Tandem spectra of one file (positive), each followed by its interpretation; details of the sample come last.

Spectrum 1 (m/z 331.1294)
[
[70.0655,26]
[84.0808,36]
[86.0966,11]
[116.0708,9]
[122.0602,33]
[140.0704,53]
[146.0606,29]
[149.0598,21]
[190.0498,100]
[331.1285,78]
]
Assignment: Formula candidates: C17H19N2O5+ 0.65. If right, neutral C17H18N2O5, [M+H]+. Assuming C17H19N2O5+: main product ions: 190.0498 C10H8NO3+, 149.0598 C9H9O2+, 146.0606 C9H8NO+, 140.0704 C7H10NO2+, 122.0602 C7H8NO+, 116.0708 C5H10NO2+, 86.0966 C5H12N+, 84.0808 C5H10N+, 70.0655 C4H8N+. tR 2.2 min.

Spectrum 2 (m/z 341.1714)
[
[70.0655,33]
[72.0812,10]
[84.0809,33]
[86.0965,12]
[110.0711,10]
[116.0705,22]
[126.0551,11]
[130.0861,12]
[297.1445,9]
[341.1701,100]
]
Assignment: Low-mass fragments fit 130.0861 C6H12NO2+, 126.0551 C6H8NO2+, 116.0705 C5H10NO2+, 110.0711 C5H8N3+, 86.0965 C5H12N+, 84.0809 C5H10N+, 72.0812 C4H10N+, 70.0655 C4H8N+. Formula candidates: C17H21N6O2+ 0.13. tR 2.2 min.

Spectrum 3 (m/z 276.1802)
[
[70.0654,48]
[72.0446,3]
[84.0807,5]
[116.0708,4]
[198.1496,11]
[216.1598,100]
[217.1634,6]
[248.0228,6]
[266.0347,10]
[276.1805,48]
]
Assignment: Ion C13H26NO5+, likely [M+H]+ of C13H25NO5; structure open. tR 2.2 min.
Peaks:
  70.0654: C4H8N+
  84.0807: C5H10N+
  116.0708: C5H10NO2+
  198.1496: C11H20NO2+ (loss of C2H6O3)
  216.1598: C11H22NO3+ (loss of C2H4O2)
  276.1805: C13H26NO5+ (precursor)

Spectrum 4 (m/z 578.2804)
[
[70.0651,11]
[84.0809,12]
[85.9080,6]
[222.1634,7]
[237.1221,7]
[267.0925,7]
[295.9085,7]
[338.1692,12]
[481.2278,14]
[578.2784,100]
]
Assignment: Ion C25H41N5NaO9+, likely [M+Na]+ of C25H41N5O9; structure open. This scan alone may not settle the call. tR 2.3 min.
Peaks:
  70.0651: C4H8N+
  84.0809: C5H10N+
  338.1692: C14H25N3NaO5+
  578.2784: C25H41N5NaO9+ (precursor)

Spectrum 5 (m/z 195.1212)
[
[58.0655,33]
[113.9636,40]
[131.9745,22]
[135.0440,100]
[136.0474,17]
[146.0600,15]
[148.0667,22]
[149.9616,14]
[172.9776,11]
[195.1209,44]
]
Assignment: Low-mass fragments fit 58.0655 C3H8N+. tR 2.3 min.

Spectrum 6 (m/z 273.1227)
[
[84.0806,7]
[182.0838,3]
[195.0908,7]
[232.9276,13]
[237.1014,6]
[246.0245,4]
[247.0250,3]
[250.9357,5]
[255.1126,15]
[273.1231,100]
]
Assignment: Best ion formula, uncertain: C15H17N2O3+. tR 2.3 min.
Peaks:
  84.0806: C5H10N+
  182.0838: C12H10N2+•
  195.0908: C13H11N2+ (loss of C2H6O3)
  237.1014: C15H13N2O+ (loss of 2 H2O)
  255.1126: C15H15N2O2+ (loss of H2O)
  273.1231: C15H17N2O3+ (precursor)

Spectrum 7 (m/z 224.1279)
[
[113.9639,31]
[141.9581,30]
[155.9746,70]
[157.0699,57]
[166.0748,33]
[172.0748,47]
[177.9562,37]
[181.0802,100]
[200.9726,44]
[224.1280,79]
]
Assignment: Best ion formula, uncertain: C12H18NO3+. Some main peaks are unassigned, so the spectrum may be mixed. tR 2.3 min.

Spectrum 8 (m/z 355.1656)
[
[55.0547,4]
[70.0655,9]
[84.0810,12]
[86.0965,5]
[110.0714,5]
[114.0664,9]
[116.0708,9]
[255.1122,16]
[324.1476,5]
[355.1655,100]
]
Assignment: Low-mass fragments fit 116.0708 C5H10NO2+, 110.0714 C5H8N3+, 86.0965 C5H12N+, 84.0810 C5H10N+, 70.0655 C4H8N+, 55.0547 C4H7+. tR 2.4 min.

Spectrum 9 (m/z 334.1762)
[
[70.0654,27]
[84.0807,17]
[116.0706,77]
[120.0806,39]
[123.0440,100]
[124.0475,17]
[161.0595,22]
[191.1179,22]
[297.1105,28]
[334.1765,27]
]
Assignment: [M+H]+ of C17H23N3O4; a weak lead is Ala-Phe-Pro, CC(N)C(=O)NC(Cc1ccccc1)C(=O)N1CCCC1C(=O)O or something close to it. tR 2.4 min.
Peaks:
  70.0654: C4H8N+
  84.0807: C5H10N+
  116.0706: C5H10NO2+
  120.0806: C8H10N+
  123.0440: C7H7O2+
  161.0595: C10H9O2+
  191.1179: C11H15N2O+
  334.1765: C17H24N3O4+ (precursor)
Possible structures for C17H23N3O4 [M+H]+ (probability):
  23% Ala-Phe-Pro, CC(N)C(=O)NC(Cc1ccccc1)C(=O)N1CCCC1C(=O)O
  14% Phe-Ala-Pro, CC(NC(=O)C(N)Cc1ccccc1)C(=O)N1CCCC1C(=O)O
  63% other

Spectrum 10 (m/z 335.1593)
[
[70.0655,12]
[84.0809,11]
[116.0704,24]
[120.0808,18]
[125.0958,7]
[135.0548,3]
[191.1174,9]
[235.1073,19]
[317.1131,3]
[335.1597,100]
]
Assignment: Best ion formula, uncertain: C17H23N2O5+. tR 2.4 min.
Peaks:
  70.0655: C4H8N+
  84.0809: C5H10N+
  116.0704: C5H10NO2+
  120.0808: C8H10N+
  125.0958: C8H13O+
  135.0548: C7H7N2O+
  191.1174: C11H15N2O+
  235.1073: C12H15N2O3+
  335.1597: C17H23N2O5+ (precursor)

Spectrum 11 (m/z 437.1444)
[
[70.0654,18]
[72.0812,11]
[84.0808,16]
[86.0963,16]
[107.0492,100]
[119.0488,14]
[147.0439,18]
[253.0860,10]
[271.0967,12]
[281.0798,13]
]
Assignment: Low-mass fragments fit 107.0492 C7H7O+, 86.0963 C5H12N+, 84.0808 C5H10N+, 72.0812 C4H10N+, 70.0654 C4H8N+. Formula candidates: C22H21N4O6+ 0.09. tR 2.5 min.

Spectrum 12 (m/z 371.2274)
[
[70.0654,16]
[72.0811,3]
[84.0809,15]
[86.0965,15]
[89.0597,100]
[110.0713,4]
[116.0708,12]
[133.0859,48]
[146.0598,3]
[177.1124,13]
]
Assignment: Low-mass fragments fit 133.0859 C6H13O3+, 116.0708 C5H10NO2+, 89.0597 C4H9O2+, 86.0965 C5H12N+, 84.0809 C5H10N+, 70.0654 C4H8N+. tR 2.5 min.

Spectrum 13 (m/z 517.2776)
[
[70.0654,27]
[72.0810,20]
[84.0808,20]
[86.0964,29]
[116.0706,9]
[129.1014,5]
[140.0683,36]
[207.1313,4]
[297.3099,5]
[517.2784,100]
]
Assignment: Ion C28H38N4NaO4+, likely [M+Na]+ of C28H38N4O4; structure open. Another ion of the same compound would help confirm this. tR 2.5 min.
Peaks:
  70.0654: C4H8N+
  72.0810: C4H10N+
  84.0808: C5H10N+
  86.0964: C5H12N+
  116.0706: C5H10NO2+
  129.1014: C6H13N2O+
  140.0683: C5H11NNaO2+
  517.2784: C28H38N4NaO4+ (precursor)

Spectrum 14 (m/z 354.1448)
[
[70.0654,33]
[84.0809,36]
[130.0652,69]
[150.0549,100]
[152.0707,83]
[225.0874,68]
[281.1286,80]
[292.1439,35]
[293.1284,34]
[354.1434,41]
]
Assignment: Ion C19H20N3O4+, likely [M+H]+ of C19H19N3O4; structure open. tR 2.5 min.
Peaks:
  70.0654: C4H8N+
  84.0809: C5H10N+
  130.0652: C9H8N+
  150.0549: C8H8NO2+
  152.0707: C8H10NO2+
  225.0874: C10H13N2O4+
  281.1286: C17H17N2O2+ (loss of C2H3NO2)
  292.1439: C18H18N3O+ (loss of CH2O3)
  293.1284: C18H17N2O2+ (loss of CH3NO2)
  354.1434: C19H20N3O4+ (precursor)
Possible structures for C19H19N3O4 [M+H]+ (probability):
  46% Cc1ncc(CO)c(C2NC(C(=O)O)Cc3c2[nH]c2ccccc32)c1O
  9% Cc1ncc(CO)c(C=NC(Cc2c[nH]c3ccccc23)C(=O)O)c1O
  3% O=C(O)C1=CC(=CC=NC(Cc2c[nH]c3ccccc23)C(=O)O)CCN1
  42% other

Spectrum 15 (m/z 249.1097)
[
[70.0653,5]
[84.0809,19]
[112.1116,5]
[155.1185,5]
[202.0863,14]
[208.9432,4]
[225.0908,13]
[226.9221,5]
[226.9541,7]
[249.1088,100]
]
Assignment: Low-mass fragments fit 112.1116 C7H14N+, 84.0809 C5H10N+, 70.0653 C4H8N+. tR 2.6 min.

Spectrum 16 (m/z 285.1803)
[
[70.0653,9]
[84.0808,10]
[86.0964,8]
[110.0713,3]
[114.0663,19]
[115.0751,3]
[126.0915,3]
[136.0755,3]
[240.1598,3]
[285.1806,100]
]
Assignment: Best ion formula, uncertain: C14H25N2O4+. Another ion of the same compound would help confirm this. tR 2.6 min.
Peaks:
  70.0653: C4H8N+
  84.0808: C5H10N+
  86.0964: C5H12N+
  115.0751: C6H11O2+
  126.0915: C7H12NO+
  136.0755: C8H10NO+
  240.1598: C13H22NO3+ (loss of CH3NO)
  285.1806: C14H25N2O4+ (precursor)

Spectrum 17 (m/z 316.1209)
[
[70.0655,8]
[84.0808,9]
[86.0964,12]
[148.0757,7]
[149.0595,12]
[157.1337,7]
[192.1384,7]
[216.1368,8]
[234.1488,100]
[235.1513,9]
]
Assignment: Best ion formula, uncertain: C14H22NO5S+. tR 2.6 min.
Peaks:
  70.0655: C4H8N+
  84.0808: C5H10N+
  86.0964: C5H12N+
  148.0757: C9H10NO+
  149.0595: C9H9O2+
  192.1384: C12H18NO+
  234.1488: C14H20NO2+ (loss of H2O3S)

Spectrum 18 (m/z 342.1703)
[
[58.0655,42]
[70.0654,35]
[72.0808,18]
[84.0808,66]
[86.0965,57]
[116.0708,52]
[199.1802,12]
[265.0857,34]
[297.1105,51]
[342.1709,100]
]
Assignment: Ion C20H24NO4+, likely [M]+ of C20H24NO4; structure open. tR 2.6 min.
Peaks:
  58.0655: C3H8N+
  70.0654: C4H8N+
  72.0808: C4H10N+
  84.0808: C5H10N+
  86.0965: C5H12N+
  116.0708: C5H10NO2+
  265.0857: C17H13O3+ (loss of C3H11NO)
  342.1709: C20H24NO4+ (precursor)
Possible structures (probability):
  11% Magnoflorine, COc1cc2c3c(c1[O-])-c1c(ccc(OC)c1O)CC3[N+](C)(C)CC2 as [M]+
  7% COc1cc2c(cc1O)CC1c3c(cc(O)c(OC)c3-2)CC[N+]1(C)C as [M]+
  6% CCN1CCc2cc(OC)c(O)c3c2C1Cc1cc(O)c(OC)cc1-3 as [M+H]+
  5% COc1ccc2c(c1O)-c1c(OC)c(O)cc3c1C(C2)[N+](C)(C)CC3 as [M]+
  4% COc1cc2c3c(c1O)-c1c(ccc(O)c1OC)CC3[N+](C)(C)CC2 as [M]+
  67% other

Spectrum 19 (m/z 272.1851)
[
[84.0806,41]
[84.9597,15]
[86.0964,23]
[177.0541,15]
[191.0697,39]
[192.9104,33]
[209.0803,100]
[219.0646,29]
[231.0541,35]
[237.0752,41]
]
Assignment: Best ion formula, uncertain: C14H26NO4+. This spectrum alone may not be enough to confirm it. Some main peaks are unassigned, so the spectrum may be mixed. tR 2.7 min.

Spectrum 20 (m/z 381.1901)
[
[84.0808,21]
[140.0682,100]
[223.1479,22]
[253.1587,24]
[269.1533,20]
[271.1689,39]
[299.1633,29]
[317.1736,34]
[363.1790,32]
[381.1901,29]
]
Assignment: Precursor loses H2O to 363.1790, CH2O2 + H2O to 317.1736. Low-mass fragments fit 84.0808 C5H10N+. tR 2.7 min.

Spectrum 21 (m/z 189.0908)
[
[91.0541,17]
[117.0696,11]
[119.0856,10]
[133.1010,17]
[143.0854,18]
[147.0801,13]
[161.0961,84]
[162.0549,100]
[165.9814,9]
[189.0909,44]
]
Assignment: Ion formula C12H13O2+; adduct and structure open. tR 2.7 min.
Peaks:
  91.0541: C7H7+ (loss of C5H6O2)
  117.0696: C9H9+ (loss of C3H4O2)
  119.0856: C9H11+ (loss of C3H2O2)
  133.1010: C10H13+ (loss of C2O2)
  143.0854: C11H11+ (loss of CH2O2)
  147.0801: C10H11O+ (loss of C2H2O)
  161.0961: C11H13O+ (loss of CO)
  189.0909: C12H13O2+ (precursor)

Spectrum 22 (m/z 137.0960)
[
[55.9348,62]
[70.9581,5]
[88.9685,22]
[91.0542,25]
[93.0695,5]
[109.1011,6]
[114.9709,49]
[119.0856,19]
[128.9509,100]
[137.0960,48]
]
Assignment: Best ion formula, uncertain: C9H13O+. Some main peaks are unassigned, so the spectrum may be mixed. tR 2.8 min.

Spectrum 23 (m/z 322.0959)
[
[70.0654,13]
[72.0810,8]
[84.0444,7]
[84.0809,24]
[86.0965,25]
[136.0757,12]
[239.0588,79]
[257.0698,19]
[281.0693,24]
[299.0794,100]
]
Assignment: Low-mass fragments fit 136.0757 C8H10NO+, 86.0965 C5H12N+, 84.0809 C5H10N+, 84.0444 C4H6NO+, 72.0810 C4H10N+, 70.0654 C4H8N+. tR 2.8 min.

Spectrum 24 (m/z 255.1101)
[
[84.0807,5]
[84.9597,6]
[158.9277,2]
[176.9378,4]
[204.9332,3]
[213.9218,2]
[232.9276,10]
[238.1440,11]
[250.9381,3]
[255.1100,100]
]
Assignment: Ion formula C13H16N2NaO2+; adduct and structure open. Another ion of the same compound would help confirm this. tR 2.8 min.

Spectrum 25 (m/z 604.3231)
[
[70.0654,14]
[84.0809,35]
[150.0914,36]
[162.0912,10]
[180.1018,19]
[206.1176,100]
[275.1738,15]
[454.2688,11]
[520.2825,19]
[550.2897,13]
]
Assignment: Best ion formula, uncertain: C31H46N3O9+. tR 2.8 min.
Peaks:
  70.0654: C4H8N+
  84.0809: C5H10N+
  150.0914: C9H12NO+
  162.0912: C10H12NO+
  180.1018: C10H14NO2+
  206.1176: C12H16NO2+
  454.2688: C26H36N3O4+
  520.2825: C30H38N3O5+ (loss of CH8O4)
  550.2897: C31H40N3O6+ (loss of 3 H2O)
Possible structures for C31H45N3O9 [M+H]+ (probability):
  14% O=C(CCc1ccc(O)cc1)NCCCN(CCCCNCC(=O)C(O)C(O)C(O)CO)C(=O)CCc1ccc(O)cc1 (in silico)
  86% other

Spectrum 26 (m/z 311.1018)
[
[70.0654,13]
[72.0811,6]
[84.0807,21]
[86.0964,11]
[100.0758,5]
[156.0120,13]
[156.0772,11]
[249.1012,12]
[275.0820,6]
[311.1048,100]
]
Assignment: Precursor loses 2 H2O to 275.0820. Low-mass fragments fit 100.0758 C5H10NO+, 86.0964 C5H12N+, 84.0807 C5H10N+, 72.0811 C4H10N+, 70.0654 C4H8N+. tR 2.8 min.

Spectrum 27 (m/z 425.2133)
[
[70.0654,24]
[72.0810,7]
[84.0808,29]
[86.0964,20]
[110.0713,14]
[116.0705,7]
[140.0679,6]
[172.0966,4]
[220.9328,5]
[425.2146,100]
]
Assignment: Low-mass fragments fit 116.0705 C5H10NO2+, 110.0713 C5H8N3+, 86.0964 C5H12N+, 84.0808 C5H10N+, 72.0810 C4H10N+, 70.0654 C4H8N+. tR 2.8 min.

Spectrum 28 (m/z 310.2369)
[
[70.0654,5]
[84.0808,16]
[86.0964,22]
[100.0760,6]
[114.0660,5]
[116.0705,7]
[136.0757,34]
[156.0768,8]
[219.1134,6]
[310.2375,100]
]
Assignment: Low-mass fragments fit 136.0757 C8H10NO+, 116.0705 C5H10NO2+, 100.0760 C5H10NO+, 86.0964 C5H12N+, 84.0808 C5H10N+, 70.0654 C4H8N+. Formula candidates: C18H32NO3+ 0.30. tR 2.9 min.

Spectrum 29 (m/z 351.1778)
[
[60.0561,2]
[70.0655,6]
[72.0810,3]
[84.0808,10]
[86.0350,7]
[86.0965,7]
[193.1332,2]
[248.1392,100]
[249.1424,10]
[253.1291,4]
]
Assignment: Low-mass fragments fit 86.0965 C5H12N+, 84.0808 C5H10N+, 70.0655 C4H8N+. tR 2.9 min.

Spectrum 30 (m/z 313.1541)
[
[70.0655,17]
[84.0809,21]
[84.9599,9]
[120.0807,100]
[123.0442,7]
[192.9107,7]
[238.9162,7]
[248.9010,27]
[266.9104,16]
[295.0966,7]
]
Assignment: Likely Phe-Phe, NC(Cc1ccccc1)C(=O)NC(Cc1ccccc1)C(=O)O or a close isomer (C18H20N2O3, [M+H]+). Likely class: Carboxylic acids and derivatives. tR 2.9 min.
Peaks:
  70.0655: C4H8N+
  84.0809: C5H10N+
  120.0807: C8H10N+
  123.0442: C7H7O2+
Possible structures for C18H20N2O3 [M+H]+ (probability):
  76% Phe-Phe, NC(Cc1ccccc1)C(=O)NC(Cc1ccccc1)C(=O)O
  24% other

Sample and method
Organism: Mus musculus
Mass spectrometer: Q Exactive
Preparation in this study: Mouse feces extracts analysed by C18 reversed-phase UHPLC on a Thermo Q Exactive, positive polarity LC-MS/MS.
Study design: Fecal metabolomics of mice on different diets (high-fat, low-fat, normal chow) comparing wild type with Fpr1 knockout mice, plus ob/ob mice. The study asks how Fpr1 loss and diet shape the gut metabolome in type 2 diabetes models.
Medium: normal chow diet
Genotype: wild type
Material: feces
Title: SEED - Fpr1
Keywords: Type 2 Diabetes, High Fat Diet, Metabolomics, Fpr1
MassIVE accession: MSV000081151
